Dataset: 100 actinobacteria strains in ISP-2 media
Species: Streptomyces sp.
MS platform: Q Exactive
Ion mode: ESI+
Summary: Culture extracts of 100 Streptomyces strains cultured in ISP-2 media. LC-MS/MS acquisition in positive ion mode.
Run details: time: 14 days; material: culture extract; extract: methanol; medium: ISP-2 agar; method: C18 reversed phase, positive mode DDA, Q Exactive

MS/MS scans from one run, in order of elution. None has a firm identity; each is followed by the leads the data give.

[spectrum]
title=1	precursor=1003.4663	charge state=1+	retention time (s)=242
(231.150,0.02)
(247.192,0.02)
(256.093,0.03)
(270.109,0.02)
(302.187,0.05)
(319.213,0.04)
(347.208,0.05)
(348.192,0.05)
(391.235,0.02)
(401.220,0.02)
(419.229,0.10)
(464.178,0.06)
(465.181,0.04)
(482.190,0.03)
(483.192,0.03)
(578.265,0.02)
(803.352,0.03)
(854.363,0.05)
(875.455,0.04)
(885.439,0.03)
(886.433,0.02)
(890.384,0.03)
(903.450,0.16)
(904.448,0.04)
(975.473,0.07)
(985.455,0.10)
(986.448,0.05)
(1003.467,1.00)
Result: Mass differences fit H2O to 985.455, CO to 975.473.

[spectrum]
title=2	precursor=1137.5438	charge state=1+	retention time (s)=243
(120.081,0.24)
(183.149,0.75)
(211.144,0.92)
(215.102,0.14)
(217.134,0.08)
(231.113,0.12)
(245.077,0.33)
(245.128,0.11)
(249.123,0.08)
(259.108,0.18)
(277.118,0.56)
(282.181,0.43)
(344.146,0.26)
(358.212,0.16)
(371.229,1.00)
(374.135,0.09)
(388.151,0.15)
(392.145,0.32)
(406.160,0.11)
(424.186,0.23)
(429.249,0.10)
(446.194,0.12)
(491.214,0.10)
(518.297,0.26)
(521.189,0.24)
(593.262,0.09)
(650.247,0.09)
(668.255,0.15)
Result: By mass alone: 120.081 C8H10N+. Possible markers: 120.081 (phenylalanine immonium).

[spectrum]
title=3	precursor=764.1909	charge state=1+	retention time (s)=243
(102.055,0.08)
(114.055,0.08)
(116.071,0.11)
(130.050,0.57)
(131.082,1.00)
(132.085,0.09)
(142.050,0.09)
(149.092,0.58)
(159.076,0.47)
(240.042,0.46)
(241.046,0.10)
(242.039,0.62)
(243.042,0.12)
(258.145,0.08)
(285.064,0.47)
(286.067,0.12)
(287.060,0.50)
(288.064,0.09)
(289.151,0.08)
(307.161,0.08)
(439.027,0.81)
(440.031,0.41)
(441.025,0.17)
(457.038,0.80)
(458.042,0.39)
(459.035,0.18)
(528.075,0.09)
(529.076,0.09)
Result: By mass alone: 159.076 C6H11N2O3+, 149.092 C5H13N2O3+, 142.050 C6H8NO3+, 131.082 C5H11N2O2+, 130.050 C5H8NO3+, 116.071 C5H10NO2+, 114.055 C5H8NO2+, 102.055 C4H8NO2+.
